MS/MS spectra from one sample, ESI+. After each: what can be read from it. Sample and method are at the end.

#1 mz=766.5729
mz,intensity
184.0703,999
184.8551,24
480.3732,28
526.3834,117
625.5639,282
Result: The ion is C44H81NO7P+. Observed at 19.9 min.

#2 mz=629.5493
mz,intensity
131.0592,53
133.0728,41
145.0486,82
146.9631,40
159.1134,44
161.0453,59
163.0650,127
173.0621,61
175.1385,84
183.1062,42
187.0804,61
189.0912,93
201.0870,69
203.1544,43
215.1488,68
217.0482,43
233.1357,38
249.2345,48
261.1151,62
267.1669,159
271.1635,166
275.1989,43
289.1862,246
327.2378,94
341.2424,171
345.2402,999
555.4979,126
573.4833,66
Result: Tentative composition C41H73O4+. A better scan would help confirm this. Observed at 17.9 min.

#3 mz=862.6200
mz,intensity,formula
226.9682,54,
264.2682,999,C18H34N+
282.2774,162,
411.4299,76,
436.3965,62,
502.4982,92,C34H64NO+
507.7135,56,
512.2739,63,
520.5082,345,C34H66NO2+
803.5764,63,
824.7355,79,
842.4707,63,
Result: Tentative composition C46H88NO13+. A better scan would help confirm this. Confidence 0.56. Observed at 18.4 min.

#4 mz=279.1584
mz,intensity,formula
149.0232,999,C8H5O3+
262.1819,35,
Result: Ion C16H23O4+, likely [M+H]+ of C16H22O4; structure open. Class: Benzene and substituted derivatives. Confidence 0.77. Observed at 18.2 min.
Structure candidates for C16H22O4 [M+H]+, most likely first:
- Dibutyl phthalate, CCCCOC(=O)c1ccccc1C(=O)OCCCC: 0.27
- Diisobutyl phthalate, CC(C)COC(=O)c1ccccc1C(=O)OCC(C)C: 0.05
- Octyl hydrogen phthalate, CCCCCCCCOC(=O)c1ccccc1C(=O)O: 0.05
- none of these: 0.63

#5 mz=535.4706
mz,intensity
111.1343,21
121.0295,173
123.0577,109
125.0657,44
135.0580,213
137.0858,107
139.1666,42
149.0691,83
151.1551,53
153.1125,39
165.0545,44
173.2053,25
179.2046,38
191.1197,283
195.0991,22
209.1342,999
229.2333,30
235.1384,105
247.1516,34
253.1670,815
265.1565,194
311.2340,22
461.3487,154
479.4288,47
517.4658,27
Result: The ion is C34H63O4+. A better scan would help confirm this. Observed at 18.1 min.

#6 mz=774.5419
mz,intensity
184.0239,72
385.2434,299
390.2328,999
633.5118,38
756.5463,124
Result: The ion is C45H77NO7P+. Class: Glycerophospholipids. A better scan would help confirm this. Confidence 0.97. Observed at 20.0 min.

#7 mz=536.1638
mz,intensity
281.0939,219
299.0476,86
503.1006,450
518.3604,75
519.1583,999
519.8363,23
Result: Reads as siloxane background ion. A better scan would help confirm this. Confidence 0.93. Observed at 18.7 min.

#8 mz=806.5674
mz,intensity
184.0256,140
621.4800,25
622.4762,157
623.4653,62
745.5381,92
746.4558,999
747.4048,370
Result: Tentative composition C46H81NO8P+. Much of the strong signal is not assigned to this ion. Observed at 18.8 min.

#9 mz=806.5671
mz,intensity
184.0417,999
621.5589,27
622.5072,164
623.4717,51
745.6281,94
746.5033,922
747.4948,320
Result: Tentative composition C46H81NO8P+. A better scan would help confirm this. Much of the strong signal is not assigned to this ion. Observed at 17.9 min.

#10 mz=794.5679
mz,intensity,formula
184.0159,999,C7H7NO3P+
610.5859,74,
611.5778,44,C42H75O2+
733.5690,53,
734.5555,430,
735.5197,254,C42H74NO7P+•
Result: Tentative composition C45H81NO8P+. Observed at 18.2 min.

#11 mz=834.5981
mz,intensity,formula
184.0597,999,C8H10NO4+
522.3418,23,
650.6711,45,
651.6019,80,
774.5802,153,C46H81NO6P+ loss of C2H4O2
775.5664,602,
Result: Ion C48H85NO8P+, likely [M+H]+ of C48H84NO8P; structure open. Confidence 0.76. Observed at 19.9 min.

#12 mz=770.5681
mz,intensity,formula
184.0873,999,C13H12O+•
184.9666,25,
645.5485,122,
646.5400,735,C40H72NO5+
Result: A weak lead: PE 38:3, C43H80NO8P, [M+H]+. Confidence 0.53. Observed at 18.4 min.

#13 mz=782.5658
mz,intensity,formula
184.0586,999,C6H11NNaO4+
597.7133,44,
598.6635,73,
599.6472,142,
722.4694,321,
723.5679,659,C41H81NaO6P+ loss of CHNO2
Result: A weak lead: PC 34:1, C42H82NO8P, [M+Na]+. Confidence 0.63. Observed at 19.1 min.

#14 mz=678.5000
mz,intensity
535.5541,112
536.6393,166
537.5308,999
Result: Reads as inorganic or metal-containing ion. A better scan would help confirm this. Confidence 0.78. Observed at 18.2 min.

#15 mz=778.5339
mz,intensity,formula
146.9817,619,C2H5NaO4P+
184.0732,153,
185.0766,21,
313.2736,38,
441.2375,22,
463.2211,51,C23H37NaO6P+
573.4873,284,C37H65O4+
595.4694,999,
719.4625,211,C39H69NaO8P+ loss of C3H9N
778.5353,61,C42H78NNaO8P+ precursor
Result: Tentative composition C42H78NNaO8P+. Class: Glycerophospholipids. Confidence 0.51. Observed at 18.1 min.

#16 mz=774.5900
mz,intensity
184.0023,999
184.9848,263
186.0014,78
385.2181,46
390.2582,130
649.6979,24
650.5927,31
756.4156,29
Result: Tentative composition C46H80NO8+. Observed at 20.1 min.

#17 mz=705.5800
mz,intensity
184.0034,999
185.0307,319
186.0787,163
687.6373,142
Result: Tentative composition C40H82O7P+. A better scan would help confirm this. Much of the strong signal is not assigned to this ion. Observed at 18.6 min.

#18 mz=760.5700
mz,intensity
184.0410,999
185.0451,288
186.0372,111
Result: Tentative composition C45H78NO8+. A better scan would help confirm this. Observed at 19.3 min.

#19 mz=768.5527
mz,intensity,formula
184.0245,999,C7H6NO5+
585.5126,25,
627.5330,109,C41H71O4+
708.5140,122,
709.5663,125,
Result: Probably PE 38:4, C43H78NO8P, as [M+H]+. Confidence 0.81. Observed at 17.9 min.

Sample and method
Acquired on: LTQ Velos ETD
Preparation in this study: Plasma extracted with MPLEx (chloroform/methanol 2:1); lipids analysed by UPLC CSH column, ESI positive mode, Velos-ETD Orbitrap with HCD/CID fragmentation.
Method: LC-MS/MS lipidomics, positive mode
Run type: pooled QC
Study: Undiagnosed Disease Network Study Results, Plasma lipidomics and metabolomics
